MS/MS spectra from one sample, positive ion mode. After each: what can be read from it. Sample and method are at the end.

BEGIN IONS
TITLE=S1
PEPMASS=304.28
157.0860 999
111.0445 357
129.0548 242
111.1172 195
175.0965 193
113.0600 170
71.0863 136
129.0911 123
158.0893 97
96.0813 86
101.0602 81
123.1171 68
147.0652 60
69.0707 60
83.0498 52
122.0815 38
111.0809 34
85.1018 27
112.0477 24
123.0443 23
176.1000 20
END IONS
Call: Fragments with one fitting formula: 101.0602 C5H9O2+, 96.0813 C6H10N+, 83.0498 C5H7O+, 71.0863 C5H11+, 69.0707 C5H9+. It comes off at 19.3 min.

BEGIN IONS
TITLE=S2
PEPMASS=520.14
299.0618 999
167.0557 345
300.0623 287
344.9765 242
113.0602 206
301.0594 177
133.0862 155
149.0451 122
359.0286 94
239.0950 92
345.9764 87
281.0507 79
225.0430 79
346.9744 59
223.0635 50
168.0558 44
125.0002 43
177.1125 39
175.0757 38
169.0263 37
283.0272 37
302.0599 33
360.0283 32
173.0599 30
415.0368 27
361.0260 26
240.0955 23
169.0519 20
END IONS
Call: Likely siloxane background ion. It comes off at 19.3 min.

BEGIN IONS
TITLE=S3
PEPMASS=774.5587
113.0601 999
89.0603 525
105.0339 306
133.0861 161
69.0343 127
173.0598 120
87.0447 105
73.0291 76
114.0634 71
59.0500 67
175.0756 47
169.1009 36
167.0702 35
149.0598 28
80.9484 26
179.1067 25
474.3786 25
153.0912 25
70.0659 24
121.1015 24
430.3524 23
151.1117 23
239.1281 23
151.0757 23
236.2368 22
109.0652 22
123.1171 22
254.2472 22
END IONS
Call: Fragments with one fitting formula: 113.0601 C6H9O2+, 89.0603 C4H9O2+, 87.0447 C4H7O2+, 73.0291 C3H5O2+, 69.0343 C4H5O+, 59.0500 C3H7O+. It comes off at 19.3 min.

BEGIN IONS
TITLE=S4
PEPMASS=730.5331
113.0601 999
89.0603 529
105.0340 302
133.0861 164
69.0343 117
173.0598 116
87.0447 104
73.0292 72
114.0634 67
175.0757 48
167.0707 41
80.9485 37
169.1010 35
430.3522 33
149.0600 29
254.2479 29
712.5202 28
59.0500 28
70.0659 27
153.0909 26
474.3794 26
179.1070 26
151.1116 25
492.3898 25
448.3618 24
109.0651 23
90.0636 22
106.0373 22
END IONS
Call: Fragments with one fitting formula: 113.0601 C6H9O2+, 89.0603 C4H9O2+, 87.0447 C4H7O2+, 73.0292 C3H5O2+, 69.0343 C4H5O+. It comes off at 19.2 min.

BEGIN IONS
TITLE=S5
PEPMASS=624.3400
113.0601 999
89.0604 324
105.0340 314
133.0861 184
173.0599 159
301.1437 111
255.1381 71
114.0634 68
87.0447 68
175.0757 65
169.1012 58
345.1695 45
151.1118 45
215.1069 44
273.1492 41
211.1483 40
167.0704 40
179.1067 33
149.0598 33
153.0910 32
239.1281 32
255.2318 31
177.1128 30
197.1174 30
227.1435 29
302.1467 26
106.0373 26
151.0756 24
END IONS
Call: Fragments with one fitting formula: 113.0601 C6H9O2+, 89.0604 C4H9O2+, 87.0447 C4H7O2+. It comes off at 19.3 min.

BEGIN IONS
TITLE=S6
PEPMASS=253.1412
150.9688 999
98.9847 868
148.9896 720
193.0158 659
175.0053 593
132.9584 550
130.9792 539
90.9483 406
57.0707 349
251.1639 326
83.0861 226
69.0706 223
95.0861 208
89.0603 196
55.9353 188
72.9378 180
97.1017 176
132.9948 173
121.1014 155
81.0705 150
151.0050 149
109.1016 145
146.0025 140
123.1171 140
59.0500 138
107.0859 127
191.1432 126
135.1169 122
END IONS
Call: Fragments with one fitting formula: 123.1171 C9H15+, 109.1016 C8H13+, 97.1017 C7H13+, 95.0861 C7H11+, 89.0603 C4H9O2+, 83.0861 C6H11+, 81.0705 C6H9+, 69.0706 C5H9+, 59.0500 C3H7O+. It comes off at 19.3 min.

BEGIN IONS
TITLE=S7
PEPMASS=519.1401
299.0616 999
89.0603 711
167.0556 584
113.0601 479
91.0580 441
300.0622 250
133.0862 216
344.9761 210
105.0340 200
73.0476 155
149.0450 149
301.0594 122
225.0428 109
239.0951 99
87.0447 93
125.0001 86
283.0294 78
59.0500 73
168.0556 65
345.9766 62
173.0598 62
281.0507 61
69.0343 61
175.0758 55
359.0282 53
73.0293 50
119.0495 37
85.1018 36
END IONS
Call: Likely metal adduct ion. It comes off at 19.4 min.

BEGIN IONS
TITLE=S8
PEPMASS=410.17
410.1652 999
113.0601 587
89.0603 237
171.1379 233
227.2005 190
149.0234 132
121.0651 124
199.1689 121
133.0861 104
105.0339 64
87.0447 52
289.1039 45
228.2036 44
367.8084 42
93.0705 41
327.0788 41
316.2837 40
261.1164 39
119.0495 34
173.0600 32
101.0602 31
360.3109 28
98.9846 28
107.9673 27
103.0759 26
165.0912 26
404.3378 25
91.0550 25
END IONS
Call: Fragments with one fitting formula: 121.0651 C8H9O+, 113.0601 C6H9O2+, 101.0602 C5H9O2+, 93.0705 C7H9+, 89.0603 C4H9O2+, 87.0447 C4H7O2+. It comes off at 19.4 min.

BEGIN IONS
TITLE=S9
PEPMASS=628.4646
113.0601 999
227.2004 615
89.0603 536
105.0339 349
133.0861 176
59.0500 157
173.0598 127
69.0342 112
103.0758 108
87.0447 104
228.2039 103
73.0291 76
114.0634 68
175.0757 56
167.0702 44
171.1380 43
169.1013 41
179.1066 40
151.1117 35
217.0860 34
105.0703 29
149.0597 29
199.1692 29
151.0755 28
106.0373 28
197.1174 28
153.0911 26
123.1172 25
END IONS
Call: Fragments with one fitting formula: 113.0601 C6H9O2+, 103.0758 C5H11O2+, 89.0603 C4H9O2+, 87.0447 C4H7O2+, 73.0291 C3H5O2+, 69.0342 C4H5O+, 59.0500 C3H7O+. It comes off at 19.4 min.

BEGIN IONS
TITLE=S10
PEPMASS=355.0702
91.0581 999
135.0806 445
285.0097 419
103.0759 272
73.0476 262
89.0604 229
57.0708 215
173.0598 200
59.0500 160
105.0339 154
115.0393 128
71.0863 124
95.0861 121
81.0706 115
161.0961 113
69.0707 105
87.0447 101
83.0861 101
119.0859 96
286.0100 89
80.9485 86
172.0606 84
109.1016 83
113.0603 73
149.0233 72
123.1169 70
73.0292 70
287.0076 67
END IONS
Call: Fragments with one fitting formula: 135.0806 C9H11O+, 123.1169 C9H15+, 119.0859 C9H11+, 115.0393 C5H7O3+, 113.0603 C6H9O2+, 109.1016 C8H13+, 103.0759 C5H11O2+, 95.0861 C7H11+, 89.0604 C4H9O2+, 87.0447 C4H7O2+, 83.0861 C6H11+, 81.0706 C6H9+, 73.0292 C3H5O2+, 71.0863 C5H11+, 69.0707 C5H9+. It comes off at 19.3 min.

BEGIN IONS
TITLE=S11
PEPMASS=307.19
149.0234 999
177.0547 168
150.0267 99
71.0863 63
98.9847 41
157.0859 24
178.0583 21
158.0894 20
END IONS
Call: Fragments with one fitting formula: 71.0863 C5H11+. It comes off at 19.3 min.

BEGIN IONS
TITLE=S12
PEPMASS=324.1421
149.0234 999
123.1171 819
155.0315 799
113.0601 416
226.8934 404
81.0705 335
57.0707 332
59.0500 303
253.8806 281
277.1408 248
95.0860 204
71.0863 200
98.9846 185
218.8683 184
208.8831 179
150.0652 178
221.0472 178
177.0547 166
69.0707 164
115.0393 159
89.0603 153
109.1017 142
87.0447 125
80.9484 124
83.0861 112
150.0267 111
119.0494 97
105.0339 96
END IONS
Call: Fragments with one fitting formula: 123.1171 C9H15+, 115.0393 C5H7O3+, 113.0601 C6H9O2+, 109.1017 C8H13+, 95.0860 C7H11+, 89.0603 C4H9O2+, 87.0447 C4H7O2+, 83.0861 C6H11+, 81.0705 C6H9+, 71.0863 C5H11+, 69.0707 C5H9+, 59.0500 C3H7O+. It comes off at 19.3 min.

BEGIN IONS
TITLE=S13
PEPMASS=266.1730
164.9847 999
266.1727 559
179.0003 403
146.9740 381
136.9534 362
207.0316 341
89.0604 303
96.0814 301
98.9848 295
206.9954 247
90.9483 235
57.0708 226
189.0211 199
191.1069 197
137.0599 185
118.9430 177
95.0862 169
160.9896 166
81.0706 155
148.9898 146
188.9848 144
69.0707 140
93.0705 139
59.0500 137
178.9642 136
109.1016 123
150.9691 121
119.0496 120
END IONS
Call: Fragments with one fitting formula: 109.1016 C8H13+, 96.0814 C6H10N+, 95.0862 C7H11+, 89.0604 C4H9O2+, 81.0706 C6H9+, 69.0707 C5H9+. It comes off at 19.3 min.

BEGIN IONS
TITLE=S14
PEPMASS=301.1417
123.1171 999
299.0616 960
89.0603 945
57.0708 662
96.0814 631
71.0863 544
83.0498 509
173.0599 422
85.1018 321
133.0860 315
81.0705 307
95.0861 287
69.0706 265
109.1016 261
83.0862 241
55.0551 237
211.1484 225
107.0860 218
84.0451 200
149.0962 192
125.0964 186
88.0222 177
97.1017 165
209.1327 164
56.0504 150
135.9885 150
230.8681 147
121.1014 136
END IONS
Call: Fragments with one fitting formula: 125.0964 C8H13O+, 123.1171 C9H15+, 121.1014 C9H13+, 109.1016 C8H13+, 107.0860 C8H11+, 97.1017 C7H13+, 96.0814 C6H10N+, 95.0861 C7H11+, 89.0603 C4H9O2+, 85.1018 C6H13+, 84.0451 C4H6NO+, 83.0862 C6H11+, 83.0498 C5H7O+, 81.0705 C6H9+, 71.0863 C5H11+, 69.0706 C5H9+. It comes off at 19.3 min.

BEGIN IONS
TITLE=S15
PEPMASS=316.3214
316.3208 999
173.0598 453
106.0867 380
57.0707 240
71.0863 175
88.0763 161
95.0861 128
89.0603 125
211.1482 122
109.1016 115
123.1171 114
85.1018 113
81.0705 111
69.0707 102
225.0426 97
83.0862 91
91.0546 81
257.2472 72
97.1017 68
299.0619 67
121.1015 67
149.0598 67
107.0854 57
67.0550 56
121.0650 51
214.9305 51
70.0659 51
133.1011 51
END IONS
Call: Fragments with one fitting formula: 109.1016 C8H13+, 106.0867 C4H12NO2+, 97.1017 C7H13+, 95.0861 C7H11+, 91.0546 C7H7+, 89.0603 C4H9O2+, 88.0763 C4H10NO+, 85.1018 C6H13+, 83.0862 C6H11+, 81.0705 C6H9+, 71.0863 C5H11+, 70.0659 C4H8N+, 69.0707 C5H9+, 67.0550 C5H7+. It comes off at 19.3 min.

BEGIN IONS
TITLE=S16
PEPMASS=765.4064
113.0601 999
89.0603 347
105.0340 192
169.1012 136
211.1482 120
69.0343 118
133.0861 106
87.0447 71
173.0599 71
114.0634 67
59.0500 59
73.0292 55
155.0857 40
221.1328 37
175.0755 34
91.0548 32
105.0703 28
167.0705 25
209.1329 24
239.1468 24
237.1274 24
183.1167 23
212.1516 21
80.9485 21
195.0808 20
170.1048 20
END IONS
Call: Fragments with one fitting formula: 113.0601 C6H9O2+, 89.0603 C4H9O2+, 87.0447 C4H7O2+, 73.0292 C3H5O2+, 69.0343 C4H5O+. It comes off at 19.3 min.

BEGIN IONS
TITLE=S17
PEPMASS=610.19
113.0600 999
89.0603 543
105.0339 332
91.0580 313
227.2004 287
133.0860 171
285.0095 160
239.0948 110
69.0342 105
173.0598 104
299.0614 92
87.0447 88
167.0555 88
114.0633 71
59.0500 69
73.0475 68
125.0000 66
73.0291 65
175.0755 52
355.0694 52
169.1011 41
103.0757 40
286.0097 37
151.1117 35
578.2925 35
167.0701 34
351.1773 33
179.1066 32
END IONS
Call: Fragments with one fitting formula: 113.0600 C6H9O2+, 89.0603 C4H9O2+, 87.0447 C4H7O2+, 73.0291 C3H5O2+, 69.0342 C4H5O+, 59.0500 C3H7O+. It comes off at 19.3 min.

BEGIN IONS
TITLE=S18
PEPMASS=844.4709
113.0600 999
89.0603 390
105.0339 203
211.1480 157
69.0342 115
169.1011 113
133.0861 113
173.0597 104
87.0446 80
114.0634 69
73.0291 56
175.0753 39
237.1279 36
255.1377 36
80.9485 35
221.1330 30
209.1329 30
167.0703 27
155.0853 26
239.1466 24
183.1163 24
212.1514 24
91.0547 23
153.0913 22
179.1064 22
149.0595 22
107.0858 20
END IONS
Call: Fragments with one fitting formula: 113.0600 C6H9O2+, 89.0603 C4H9O2+, 87.0446 C4H7O2+, 73.0291 C3H5O2+, 69.0342 C4H5O+. It comes off at 19.3 min.

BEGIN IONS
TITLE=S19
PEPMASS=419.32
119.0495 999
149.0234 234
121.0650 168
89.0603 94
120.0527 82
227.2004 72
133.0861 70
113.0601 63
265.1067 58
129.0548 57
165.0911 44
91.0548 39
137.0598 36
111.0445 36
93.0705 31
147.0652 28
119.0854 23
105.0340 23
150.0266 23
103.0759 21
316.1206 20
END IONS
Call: Fragments with one fitting formula: 129.0548 C6H9O3+, 121.0650 C8H9O+, 113.0601 C6H9O2+, 89.0603 C4H9O2+. It comes off at 19.3 min.

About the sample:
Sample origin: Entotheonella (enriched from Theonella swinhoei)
MS platform: Q Exactive
Preparation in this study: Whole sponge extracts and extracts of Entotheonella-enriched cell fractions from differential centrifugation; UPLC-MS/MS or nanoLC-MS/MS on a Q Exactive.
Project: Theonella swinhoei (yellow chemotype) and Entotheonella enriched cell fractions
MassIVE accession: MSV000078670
